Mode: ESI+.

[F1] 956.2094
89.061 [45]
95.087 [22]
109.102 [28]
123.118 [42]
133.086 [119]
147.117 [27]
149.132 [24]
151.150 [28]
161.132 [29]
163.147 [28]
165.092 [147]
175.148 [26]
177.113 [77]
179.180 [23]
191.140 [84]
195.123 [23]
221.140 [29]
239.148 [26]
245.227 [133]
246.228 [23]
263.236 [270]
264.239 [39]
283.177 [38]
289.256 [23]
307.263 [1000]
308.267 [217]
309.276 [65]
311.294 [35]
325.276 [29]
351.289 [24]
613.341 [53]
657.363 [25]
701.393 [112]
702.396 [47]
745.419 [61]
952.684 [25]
Small ions: 165.092 C10H13O2+, 133.086 C6H13O3+. No formula scored well. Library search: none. Observed at 660 s.

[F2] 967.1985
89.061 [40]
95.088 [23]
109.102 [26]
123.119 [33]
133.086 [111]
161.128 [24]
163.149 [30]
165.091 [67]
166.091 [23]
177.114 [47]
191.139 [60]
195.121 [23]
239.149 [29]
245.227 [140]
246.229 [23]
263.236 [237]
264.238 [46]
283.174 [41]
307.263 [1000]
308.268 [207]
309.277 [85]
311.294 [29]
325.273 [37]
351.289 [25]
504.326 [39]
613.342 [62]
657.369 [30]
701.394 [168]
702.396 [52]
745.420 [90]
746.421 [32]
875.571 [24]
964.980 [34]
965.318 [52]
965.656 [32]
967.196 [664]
Small ions: 165.091 C10H13O2+, 133.086 C6H13O3+. No formula scored well. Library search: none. Observed at 661 s.

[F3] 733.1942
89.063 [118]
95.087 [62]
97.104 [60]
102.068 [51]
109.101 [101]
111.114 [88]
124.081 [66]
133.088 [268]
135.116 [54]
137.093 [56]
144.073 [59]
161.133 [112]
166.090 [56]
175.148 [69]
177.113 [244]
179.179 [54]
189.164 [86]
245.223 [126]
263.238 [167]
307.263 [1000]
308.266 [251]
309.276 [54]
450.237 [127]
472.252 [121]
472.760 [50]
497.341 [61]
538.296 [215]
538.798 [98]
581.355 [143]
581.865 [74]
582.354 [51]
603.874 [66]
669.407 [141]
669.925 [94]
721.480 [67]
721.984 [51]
Small ions: 161.133 C12H17+, 109.101 C8H13+. No formula scored well. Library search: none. Observed at 663 s.

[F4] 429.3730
135.084 [43]
136.088 [47]
137.099 [50]
149.097 [63] [C10H13O+]
151.077 [83]
163.113 [89] [C11H15O+]
164.083 [142] [C10H12O2+•]
165.053 [59]
165.091 [1000] [C10H13O2+]
166.096 [52]
167.069 [156]
177.090 [58]
191.107 [87] [C12H15O2+]
193.092 [45]
205.126 [87]
219.140 [42]
427.344 [56]
429.377 [93] [C29H49O2+ precursor]
Best ion formula, uncertain: C29H49O2+. This scan alone may not settle the call. Estimated probability 0.70. Observed at 676 s.

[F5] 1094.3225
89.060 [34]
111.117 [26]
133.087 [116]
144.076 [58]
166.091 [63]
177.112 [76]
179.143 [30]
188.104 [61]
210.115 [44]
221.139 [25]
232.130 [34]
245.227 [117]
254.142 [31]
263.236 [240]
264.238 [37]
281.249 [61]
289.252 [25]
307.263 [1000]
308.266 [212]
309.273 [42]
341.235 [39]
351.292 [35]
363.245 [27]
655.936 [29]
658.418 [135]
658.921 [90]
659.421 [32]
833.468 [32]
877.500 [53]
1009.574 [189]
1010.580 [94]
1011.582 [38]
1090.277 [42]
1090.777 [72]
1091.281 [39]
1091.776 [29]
Small ions: 144.076 C5H10N3O2+, 133.087 C6H13O3+. No formula scored well. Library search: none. Observed at 677 s.

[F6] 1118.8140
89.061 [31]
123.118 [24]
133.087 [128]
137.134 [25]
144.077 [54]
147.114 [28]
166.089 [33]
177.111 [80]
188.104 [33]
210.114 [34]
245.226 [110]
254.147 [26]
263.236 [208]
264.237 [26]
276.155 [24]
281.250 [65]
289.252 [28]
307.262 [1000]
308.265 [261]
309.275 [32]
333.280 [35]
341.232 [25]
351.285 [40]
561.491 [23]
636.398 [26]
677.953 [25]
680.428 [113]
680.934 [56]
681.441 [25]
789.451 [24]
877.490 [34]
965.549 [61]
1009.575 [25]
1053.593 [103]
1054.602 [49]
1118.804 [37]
Small ions: 144.077 C5H10N3O2+, 133.087 C6H13O3+. No formula scored well. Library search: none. Observed at 681 s.

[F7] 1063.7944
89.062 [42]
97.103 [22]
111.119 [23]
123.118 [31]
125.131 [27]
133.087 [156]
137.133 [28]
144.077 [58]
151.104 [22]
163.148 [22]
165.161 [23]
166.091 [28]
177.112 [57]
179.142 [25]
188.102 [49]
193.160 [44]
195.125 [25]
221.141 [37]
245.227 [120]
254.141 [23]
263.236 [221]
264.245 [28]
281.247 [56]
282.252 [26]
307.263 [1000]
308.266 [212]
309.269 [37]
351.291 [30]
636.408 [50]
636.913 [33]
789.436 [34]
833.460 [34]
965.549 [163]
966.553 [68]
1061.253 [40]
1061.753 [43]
Small ions: 144.077 C5H10N3O2+, 133.087 C6H13O3+. No formula scored well. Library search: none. Observed at 683 s.

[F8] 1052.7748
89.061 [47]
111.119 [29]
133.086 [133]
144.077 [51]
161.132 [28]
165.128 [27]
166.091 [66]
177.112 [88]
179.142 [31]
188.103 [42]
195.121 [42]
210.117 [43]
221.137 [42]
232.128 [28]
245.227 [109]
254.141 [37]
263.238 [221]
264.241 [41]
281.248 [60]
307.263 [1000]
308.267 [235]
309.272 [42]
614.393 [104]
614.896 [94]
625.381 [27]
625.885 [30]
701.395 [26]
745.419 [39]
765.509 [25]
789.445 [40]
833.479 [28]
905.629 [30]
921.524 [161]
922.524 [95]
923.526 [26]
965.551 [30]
Small ions: 144.077 C5H10N3O2+, 133.086 C6H13O3+. No formula scored well. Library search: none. Observed at 687 s.

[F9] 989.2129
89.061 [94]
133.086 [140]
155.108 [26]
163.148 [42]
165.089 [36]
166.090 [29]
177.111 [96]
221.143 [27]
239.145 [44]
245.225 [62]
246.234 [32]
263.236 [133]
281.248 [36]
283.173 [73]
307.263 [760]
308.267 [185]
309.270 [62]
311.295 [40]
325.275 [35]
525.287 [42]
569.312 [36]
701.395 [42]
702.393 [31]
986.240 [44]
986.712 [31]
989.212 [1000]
Small ions: 163.148 C12H19+, 133.086 C6H13O3+. No formula scored well. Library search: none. Observed at 689 s.

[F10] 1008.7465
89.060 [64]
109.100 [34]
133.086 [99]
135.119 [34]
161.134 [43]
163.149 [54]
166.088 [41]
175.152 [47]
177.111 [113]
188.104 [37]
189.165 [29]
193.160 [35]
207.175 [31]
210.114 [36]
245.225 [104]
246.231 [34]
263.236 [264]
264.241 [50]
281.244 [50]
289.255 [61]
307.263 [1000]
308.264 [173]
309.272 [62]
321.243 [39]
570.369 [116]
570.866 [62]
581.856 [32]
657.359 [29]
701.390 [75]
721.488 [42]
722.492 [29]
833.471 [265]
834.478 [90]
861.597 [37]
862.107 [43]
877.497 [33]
Small ions: 163.149 C12H19+, 133.086 C6H13O3+, 89.060 C4H9O2+. No formula scored well. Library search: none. Observed at 712 s.

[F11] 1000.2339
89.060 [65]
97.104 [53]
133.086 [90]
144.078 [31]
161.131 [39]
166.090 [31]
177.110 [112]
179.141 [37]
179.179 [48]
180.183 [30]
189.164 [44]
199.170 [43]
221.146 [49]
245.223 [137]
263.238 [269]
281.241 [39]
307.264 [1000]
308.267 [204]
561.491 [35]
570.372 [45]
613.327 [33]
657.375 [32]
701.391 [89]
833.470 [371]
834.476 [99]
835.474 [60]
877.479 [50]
Small ions: 133.086 C6H13O3+, 89.060 C4H9O2+. No formula scored well. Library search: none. Observed at 721 s.

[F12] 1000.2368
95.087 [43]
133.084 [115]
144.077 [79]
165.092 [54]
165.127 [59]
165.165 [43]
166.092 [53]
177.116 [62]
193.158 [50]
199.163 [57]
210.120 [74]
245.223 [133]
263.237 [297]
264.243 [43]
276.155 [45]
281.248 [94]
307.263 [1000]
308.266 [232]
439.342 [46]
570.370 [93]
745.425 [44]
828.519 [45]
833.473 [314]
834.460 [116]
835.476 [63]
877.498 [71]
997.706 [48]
Small ions: 165.092 C10H13O2+, 144.077 C5H10N3O2+. No formula scored well. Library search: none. Observed at 724 s.

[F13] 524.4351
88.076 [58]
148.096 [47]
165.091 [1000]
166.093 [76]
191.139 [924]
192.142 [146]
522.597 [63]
Small ions: 165.091 C10H13O2+, 88.076 C4H10NO+. No formula scored well. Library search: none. Observed at 778 s.

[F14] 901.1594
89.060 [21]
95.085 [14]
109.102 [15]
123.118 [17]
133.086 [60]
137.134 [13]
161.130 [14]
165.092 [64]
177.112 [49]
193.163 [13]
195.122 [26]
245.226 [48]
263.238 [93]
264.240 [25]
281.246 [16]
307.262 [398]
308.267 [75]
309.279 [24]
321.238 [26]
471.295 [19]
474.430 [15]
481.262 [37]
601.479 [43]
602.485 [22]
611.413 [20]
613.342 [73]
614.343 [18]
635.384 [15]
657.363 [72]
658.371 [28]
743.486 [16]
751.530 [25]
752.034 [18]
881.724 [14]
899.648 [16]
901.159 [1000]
Small ions: 165.092 C10H13O2+, 133.086 C6H13O3+, 89.060 C4H9O2+. No formula scored well. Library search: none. Observed at 784 s.

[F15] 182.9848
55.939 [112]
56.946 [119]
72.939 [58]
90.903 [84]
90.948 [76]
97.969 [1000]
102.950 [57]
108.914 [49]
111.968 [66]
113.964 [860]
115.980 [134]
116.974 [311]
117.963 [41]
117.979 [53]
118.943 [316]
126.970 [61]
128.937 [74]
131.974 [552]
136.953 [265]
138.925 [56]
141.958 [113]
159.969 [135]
Likely inorganic or metal-containing ion. Estimated probability 0.80. Observed at 806 s.

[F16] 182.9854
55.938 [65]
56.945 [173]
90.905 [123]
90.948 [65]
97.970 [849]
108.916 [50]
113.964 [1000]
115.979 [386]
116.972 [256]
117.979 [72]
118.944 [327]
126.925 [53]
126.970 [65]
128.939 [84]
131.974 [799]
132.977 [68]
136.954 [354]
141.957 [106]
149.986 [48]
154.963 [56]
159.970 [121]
Likely inorganic or metal-containing ion. Estimated probability 0.80. Observed at 807 s.

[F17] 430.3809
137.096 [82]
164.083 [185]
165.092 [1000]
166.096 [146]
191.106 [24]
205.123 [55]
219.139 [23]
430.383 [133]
Small ions: 165.092 C10H13O2+, 137.096 C9H13O+. Formula candidates: C25H53NO2P+ (score 0.11, explains 86%). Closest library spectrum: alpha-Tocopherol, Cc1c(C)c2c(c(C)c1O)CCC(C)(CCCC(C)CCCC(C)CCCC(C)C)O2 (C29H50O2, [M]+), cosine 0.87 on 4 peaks; too weak to name it. Observed at 810 s.

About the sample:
Source given for the study: food metagenome
MS platform: maXis
Run details: method: dilution 1x; material: Yerba Mate Traditional
Dataset: GFOP - subsets - Qemistree
Keywords: food, global foodomics
